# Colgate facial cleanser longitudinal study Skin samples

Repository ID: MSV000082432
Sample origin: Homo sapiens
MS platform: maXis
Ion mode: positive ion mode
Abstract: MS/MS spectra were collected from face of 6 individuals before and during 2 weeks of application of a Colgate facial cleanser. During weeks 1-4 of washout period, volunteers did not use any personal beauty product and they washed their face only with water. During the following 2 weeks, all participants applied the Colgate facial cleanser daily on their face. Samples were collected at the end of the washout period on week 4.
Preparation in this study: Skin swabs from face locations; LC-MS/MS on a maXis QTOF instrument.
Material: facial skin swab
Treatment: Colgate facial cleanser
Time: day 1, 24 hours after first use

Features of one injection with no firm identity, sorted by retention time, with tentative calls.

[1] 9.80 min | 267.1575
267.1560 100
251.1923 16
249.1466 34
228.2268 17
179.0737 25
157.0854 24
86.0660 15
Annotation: Ion formula probably C15H23O4+.

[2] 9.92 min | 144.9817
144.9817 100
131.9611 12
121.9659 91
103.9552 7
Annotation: Likely inorganic or metal-containing ion. (p = 0.80)

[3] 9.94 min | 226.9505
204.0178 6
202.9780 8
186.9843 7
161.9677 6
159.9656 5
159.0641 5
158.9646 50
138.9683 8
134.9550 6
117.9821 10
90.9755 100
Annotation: Likely salt cluster ion: C3HO4F3Na3+. This scan alone may not settle the call. (p = 0.95)

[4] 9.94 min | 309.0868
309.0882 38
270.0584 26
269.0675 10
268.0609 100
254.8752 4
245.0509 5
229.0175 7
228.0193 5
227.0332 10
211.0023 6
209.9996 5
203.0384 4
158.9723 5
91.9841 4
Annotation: Likely metal adduct ion. (p = 0.51)

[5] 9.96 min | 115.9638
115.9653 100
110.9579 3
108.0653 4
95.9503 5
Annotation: Likely inorganic or metal-containing ion. This scan alone may not settle the call. (p = 0.76)

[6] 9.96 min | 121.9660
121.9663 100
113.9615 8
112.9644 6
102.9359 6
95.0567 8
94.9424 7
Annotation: Likely inorganic or metal-containing ion. This scan alone may not settle the call. (p = 0.67)

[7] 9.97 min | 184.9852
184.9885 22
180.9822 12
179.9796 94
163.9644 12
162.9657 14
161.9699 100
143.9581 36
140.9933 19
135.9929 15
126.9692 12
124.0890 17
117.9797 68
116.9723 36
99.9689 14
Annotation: Likely inorganic or metal-containing ion. (p = 0.80)

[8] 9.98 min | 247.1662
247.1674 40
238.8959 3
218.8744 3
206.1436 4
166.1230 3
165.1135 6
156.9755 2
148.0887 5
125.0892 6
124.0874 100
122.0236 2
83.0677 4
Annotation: Ion formula C12H19N6+; adduct and structure open. This scan alone may not settle the call. (p = 0.97).
Annotated peaks: 124.0874: C6H10N3+ (loss of C6H9N3); 165.1135: C8H13N4+ (loss of C4H6N2); 247.1674: C12H19N6+ (precursor)

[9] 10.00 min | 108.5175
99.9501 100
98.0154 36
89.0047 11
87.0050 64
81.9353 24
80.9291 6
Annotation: Likely inorganic or metal-containing ion. This scan alone may not settle the call. (p = 0.75)

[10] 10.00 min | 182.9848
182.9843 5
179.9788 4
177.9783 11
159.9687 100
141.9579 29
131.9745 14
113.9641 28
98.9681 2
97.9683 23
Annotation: Likely inorganic or metal-containing ion. (p = 0.80)

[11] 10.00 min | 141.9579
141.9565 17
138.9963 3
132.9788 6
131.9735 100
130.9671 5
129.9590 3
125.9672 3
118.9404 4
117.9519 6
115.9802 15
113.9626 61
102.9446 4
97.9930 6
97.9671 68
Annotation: Likely inorganic or metal-containing ion. (p = 0.80)
